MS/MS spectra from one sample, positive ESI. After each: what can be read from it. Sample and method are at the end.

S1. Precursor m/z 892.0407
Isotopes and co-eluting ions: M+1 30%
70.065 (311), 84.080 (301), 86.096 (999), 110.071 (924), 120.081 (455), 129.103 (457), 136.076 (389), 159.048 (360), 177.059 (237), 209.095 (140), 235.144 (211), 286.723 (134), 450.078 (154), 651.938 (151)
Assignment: By mass alone: 136.076 C8H10NO+, 129.103 C6H13N2O+, 120.081 C8H10N+, 110.071 C5H8N3+, 86.096 C5H12N+, 84.080 C5H10N+, 70.065 C4H8N+. Observed at 7.4 min. Energy setting: 32.

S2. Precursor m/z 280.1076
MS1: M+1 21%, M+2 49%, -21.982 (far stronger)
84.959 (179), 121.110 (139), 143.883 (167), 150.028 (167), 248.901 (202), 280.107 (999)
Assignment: Composition C13H20ClNNaO2+; not identified further. This ion alone may not settle the call. Observed at 7.4 min. Energy setting: 32.

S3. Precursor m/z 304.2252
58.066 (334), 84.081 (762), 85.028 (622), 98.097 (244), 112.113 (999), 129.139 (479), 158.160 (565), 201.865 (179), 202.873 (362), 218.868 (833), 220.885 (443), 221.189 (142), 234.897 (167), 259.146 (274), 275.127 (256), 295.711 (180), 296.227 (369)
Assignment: By mass alone: 129.139 C7H17N2+, 112.113 C7H14N+, 98.097 C6H12N+, 85.028 C4H5O2+, 84.081 C5H10N+, 58.066 C3H8N+. Observed at 7.4 min. Energy setting: 32.

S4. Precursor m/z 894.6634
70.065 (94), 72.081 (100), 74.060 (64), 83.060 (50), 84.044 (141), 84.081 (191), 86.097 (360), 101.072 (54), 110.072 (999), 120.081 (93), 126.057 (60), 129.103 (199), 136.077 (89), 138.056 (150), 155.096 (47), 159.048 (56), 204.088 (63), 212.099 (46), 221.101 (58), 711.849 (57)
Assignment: By mass alone: 129.103 C6H13N2O+, 120.081 C8H10N+, 110.072 C5H8N3+, 86.097 C5H12N+, 84.081 C5H10N+, 84.044 C4H6NO+, 74.060 C3H8NO+, 72.081 C4H10N+, 70.065 C4H8N+. The spectrum may be mixed. Observed at 7.4 min. Energy setting: 32.

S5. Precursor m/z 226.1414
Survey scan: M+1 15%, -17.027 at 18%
84.960 (35), 194.074 (34), 194.115 (999, C9H17NNaO2+ loss of CH4O), 226.144 (229, precursor)
Assignment: Tentative composition C10H21NNaO3+. Confidence 0.70. Observed at 7.4 min. Energy setting: 32.

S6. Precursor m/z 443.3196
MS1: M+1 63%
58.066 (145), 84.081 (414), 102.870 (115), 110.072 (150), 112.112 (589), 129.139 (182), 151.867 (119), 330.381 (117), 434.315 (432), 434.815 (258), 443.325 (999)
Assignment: By mass alone: 112.112 C7H14N+, 110.072 C5H8N3+, 84.081 C5H10N+, 58.066 C3H8N+. Observed at 7.4 min. Energy setting: 32.

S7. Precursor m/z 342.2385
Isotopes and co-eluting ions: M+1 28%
70.065 (576, C4H8N+), 75.985 (144), 84.081 (220, C5H10N+), 86.096 (220, C5H12N+), 90.045 (144), 112.113 (258), 140.868 (138), 176.093 (142), 220.886 (152), 229.156 (999, C11H21N2O3+), 272.717 (164), 342.242 (210, precursor)
Assignment: Tentatively diprotin A, CCC(C)C(N)C(=O)N1CCCC1C(=O)NC(C(=O)O)C(C)CC or a related isomer (C17H31N3O4, [M+H]+). Likely class: Carboxylic acids and derivatives. Confidence 0.51. Observed at 7.4 min. Energy setting: 32.
Chance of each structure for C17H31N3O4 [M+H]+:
  diprotin A, CCC(C)C(N)C(=O)N1CCCC1C(=O)NC(C(=O)O)C(C)CC 0.51
  Leu-Pro-Ile, CCC(C)C(NC(=O)C1CCCN1C(=O)C(N)CC(C)C)C(=O)O 0.06
  Ile-Pro-Leu, CCC(C)C(N)C(=O)N1CCCC1C(=O)NC(CC(C)C)C(=O)O 0.06
  none of these 0.37

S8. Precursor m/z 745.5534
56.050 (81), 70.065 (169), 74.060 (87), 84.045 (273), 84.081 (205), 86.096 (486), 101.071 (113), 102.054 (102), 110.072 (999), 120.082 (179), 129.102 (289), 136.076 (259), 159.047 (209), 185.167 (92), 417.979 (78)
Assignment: By mass alone: 129.102 C6H13N2O+, 110.072 C5H8N3+, 101.071 C4H9N2O+, 86.096 C5H12N+, 84.081 C5H10N+, 84.045 C4H6NO+, 74.060 C3H8NO+, 70.065 C4H8N+, 56.050 C3H6N+. Observed at 7.4 min. Energy setting: 32.

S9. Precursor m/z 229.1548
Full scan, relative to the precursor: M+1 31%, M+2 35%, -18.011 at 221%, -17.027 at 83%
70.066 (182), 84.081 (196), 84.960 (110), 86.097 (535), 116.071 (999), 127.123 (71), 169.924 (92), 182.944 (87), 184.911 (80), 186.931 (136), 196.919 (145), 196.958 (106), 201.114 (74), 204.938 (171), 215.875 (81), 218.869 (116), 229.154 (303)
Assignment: By mass alone: 127.123 C7H15N2+, 116.071 C5H10NO2+, 86.097 C5H12N+, 84.081 C5H10N+, 70.066 C4H8N+. Observed at 7.4 min. Energy setting: 32.

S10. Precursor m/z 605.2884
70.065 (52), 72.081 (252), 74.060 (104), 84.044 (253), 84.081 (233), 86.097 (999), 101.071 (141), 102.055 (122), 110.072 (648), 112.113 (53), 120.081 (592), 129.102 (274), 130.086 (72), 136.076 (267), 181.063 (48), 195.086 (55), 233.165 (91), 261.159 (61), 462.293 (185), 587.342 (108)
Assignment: By mass alone: 136.076 C8H10NO+, 130.086 C6H12NO2+, 129.102 C6H13N2O+, 120.081 C8H10N+, 112.113 C7H14N+, 110.072 C5H8N3+, 102.055 C4H8NO2+, 101.071 C4H9N2O+, 86.097 C5H12N+, 84.081 C5H10N+, 84.044 C4H6NO+, 74.060 C3H8NO+, 72.081 C4H10N+, 70.065 C4H8N+. The spectrum may be mixed. Observed at 7.4 min. Energy setting: 32.

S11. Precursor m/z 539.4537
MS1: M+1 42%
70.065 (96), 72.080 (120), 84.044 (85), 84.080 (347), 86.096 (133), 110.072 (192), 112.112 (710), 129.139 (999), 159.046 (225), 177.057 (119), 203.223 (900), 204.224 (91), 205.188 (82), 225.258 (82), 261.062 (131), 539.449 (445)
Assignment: By mass alone: 129.139 C7H17N2+, 112.112 C7H14N+, 86.096 C5H12N+, 84.080 C5H10N+, 72.080 C4H10N+, 70.065 C4H8N+. Tentative formulas, best first: C30H59N4O4+ (75% of fragment height). Observed at 7.5 min. Energy setting: 32.

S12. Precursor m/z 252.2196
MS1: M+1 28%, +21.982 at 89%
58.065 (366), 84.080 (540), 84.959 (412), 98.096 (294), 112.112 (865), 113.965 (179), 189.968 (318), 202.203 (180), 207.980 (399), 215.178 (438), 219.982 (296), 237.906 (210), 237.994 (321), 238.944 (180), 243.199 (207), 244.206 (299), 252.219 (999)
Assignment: No confident match or formula. Observed at 7.5 min. Energy setting: 32.

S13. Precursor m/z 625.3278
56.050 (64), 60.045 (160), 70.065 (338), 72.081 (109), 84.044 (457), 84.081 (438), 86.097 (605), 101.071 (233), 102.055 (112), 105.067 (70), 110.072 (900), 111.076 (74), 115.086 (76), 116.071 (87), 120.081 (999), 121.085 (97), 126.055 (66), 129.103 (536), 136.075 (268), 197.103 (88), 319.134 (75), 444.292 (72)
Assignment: By mass alone: 129.103 C6H13N2O+, 126.055 C6H8NO2+, 120.081 C8H10N+, 116.071 C5H10NO2+, 115.086 C5H11N2O+, 110.072 C5H8N3+, 102.055 C4H8NO2+, 101.071 C4H9N2O+, 86.097 C5H12N+, 84.081 C5H10N+, 84.044 C4H6NO+, 72.081 C4H10N+, 70.065 C4H8N+, 60.045 C2H6NO+, 56.050 C3H6N+. Tentative formulas, best first: C26H49N4O13+ (94% of fragment height). The spectrum may be mixed. Observed at 7.5 min. Energy setting: 32.

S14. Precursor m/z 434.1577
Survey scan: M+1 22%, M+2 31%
85.029 (82, C4H5O2+), 113.023 (79, C5H5O3+), 141.018 (37), 151.031 (31), 159.029 (58, C6H7O5+), 168.058 (999, C9H11ClN+), 186.068 (206, C9H13ClNO+), 240.115 (61, C13H19ClNO+), 258.125 (60, C13H21ClNO2+), 434.158 (593, precursor)
Assignment: Tentative composition C19H29ClNO8+. Confidence 0.70. Observed at 7.5 min. Energy setting: 32.

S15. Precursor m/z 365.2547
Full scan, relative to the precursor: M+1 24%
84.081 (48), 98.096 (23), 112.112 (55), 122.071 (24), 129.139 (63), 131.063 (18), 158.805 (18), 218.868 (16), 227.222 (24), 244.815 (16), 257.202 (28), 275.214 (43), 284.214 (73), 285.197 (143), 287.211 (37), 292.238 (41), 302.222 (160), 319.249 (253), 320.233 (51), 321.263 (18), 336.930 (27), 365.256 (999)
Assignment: Neutral losses: CH3NO to 320.233, CH2O2 to 319.249. Tentative formulas, best first: C19H33N4O3+ (63% of fragment height). The first would be C19H32N4O3 as [M+H]+. If C19H33N4O3+: peaks explained: 320.233 C18H30N3O2+, 319.249 C18H31N4O+, 302.222 C18H28N3O+, 292.238 C17H30N3O+, 287.211 C18H27N2O+, 285.197 C18H25N2O+, 257.202 C17H25N2+, 129.139 C7H17N2+, 122.071 C6H8N3+, 112.112 C7H14N+, 98.096 C6H12N+, 84.081 C5H10N+. Observed at 7.5 min. Energy setting: 32.

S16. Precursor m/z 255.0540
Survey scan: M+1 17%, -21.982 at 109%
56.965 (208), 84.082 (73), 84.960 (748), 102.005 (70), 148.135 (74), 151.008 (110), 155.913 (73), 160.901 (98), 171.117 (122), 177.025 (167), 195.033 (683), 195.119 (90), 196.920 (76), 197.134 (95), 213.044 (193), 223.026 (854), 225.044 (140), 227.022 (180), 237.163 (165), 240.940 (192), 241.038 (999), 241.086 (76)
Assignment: Neutral losses: C2H4 to 227.022, CH2O to 225.044, C2H2O to 213.044, C2H4O2 to 195.033. Observed at 7.5 min. Energy setting: 32.

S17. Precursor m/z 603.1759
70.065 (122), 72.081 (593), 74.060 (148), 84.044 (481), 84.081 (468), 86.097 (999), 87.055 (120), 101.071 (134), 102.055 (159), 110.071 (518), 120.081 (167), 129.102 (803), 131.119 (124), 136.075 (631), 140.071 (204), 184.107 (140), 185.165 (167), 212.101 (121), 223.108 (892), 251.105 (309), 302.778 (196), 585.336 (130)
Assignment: By mass alone: 136.075 C8H10NO+, 129.102 C6H13N2O+, 120.081 C8H10N+, 110.071 C5H8N3+, 102.055 C4H8NO2+, 101.071 C4H9N2O+, 87.055 C3H7N2O+, 86.097 C5H12N+, 84.081 C5H10N+, 84.044 C4H6NO+, 74.060 C3H8NO+, 72.081 C4H10N+, 70.065 C4H8N+. The spectrum may be mixed. Observed at 7.5 min. Energy setting: 32.

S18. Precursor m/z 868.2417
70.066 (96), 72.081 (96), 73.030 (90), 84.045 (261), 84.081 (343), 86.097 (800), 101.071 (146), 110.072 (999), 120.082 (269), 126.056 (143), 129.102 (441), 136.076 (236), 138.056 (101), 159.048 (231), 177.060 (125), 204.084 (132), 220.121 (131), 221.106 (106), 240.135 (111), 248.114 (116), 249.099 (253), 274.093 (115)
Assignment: By mass alone: 136.076 C8H10NO+, 129.102 C6H13N2O+, 110.072 C5H8N3+, 101.071 C4H9N2O+, 86.097 C5H12N+, 84.081 C5H10N+, 72.081 C4H10N+. The spectrum may be mixed. Observed at 7.5 min. Energy setting: 32.

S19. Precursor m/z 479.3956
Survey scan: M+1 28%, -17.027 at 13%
58.066 (33), 72.081 (32), 84.081 (106, C5H10N+), 110.071 (46, C5H8N3+), 112.112 (652, C7H14N+), 129.139 (999, C7H17N2+), 155.118 (365, C8H15N2O+), 203.106 (77, C13H15O2+), 203.225 (47), 259.169 (263, C17H23O2+), 316.227 (263), 318.243 (36), 387.300 (319, C24H39N2O2+ loss of C3H12N2O), 405.316 (111), 434.293 (37), 461.387 (122)
Assignment: Tentative composition C27H51N4O3+. Confidence 0.55. Observed at 7.6 min. Energy setting: 32.

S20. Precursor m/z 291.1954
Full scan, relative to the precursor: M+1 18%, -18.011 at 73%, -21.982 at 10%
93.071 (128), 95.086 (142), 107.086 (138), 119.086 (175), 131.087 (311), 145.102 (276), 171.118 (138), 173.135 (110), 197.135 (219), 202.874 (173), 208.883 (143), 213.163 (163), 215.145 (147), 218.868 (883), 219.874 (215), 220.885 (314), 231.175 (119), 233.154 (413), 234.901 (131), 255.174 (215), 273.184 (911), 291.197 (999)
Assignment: Composition C18H27O3+; not identified further. Observed at 7.6 min. Energy setting: 32.

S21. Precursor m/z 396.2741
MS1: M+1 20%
81.070 (12, C6H9+), 82.881 (13), 110.072 (15), 184.820 (12), 266.177 (47), 280.191 (49, C16H26NO3+), 378.264 (56, C22H36NO4+ loss of H2O), 396.275 (999, precursor)
Assignment: Tentative composition C22H38NO5+. Confidence 0.66. Observed at 7.6 min. Energy setting: 32.

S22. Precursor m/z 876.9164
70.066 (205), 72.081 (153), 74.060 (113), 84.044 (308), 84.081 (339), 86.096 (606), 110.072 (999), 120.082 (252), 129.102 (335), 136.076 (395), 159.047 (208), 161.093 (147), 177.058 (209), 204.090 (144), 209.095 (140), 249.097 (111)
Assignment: By mass alone: 129.102 C6H13N2O+, 110.072 C5H8N3+, 86.096 C5H12N+, 84.081 C5H10N+, 84.044 C4H6NO+, 74.060 C3H8NO+, 72.081 C4H10N+, 70.066 C4H8N+. Observed at 7.6 min. Energy setting: 32.

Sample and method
Organism or sample type: Homo sapiens
MS platform: Thermo Q Exactive HF-X Orbitrap
Material: seminal plasma
Birth outcome: Not-live birth
Clinical group: low semen quality
Sample: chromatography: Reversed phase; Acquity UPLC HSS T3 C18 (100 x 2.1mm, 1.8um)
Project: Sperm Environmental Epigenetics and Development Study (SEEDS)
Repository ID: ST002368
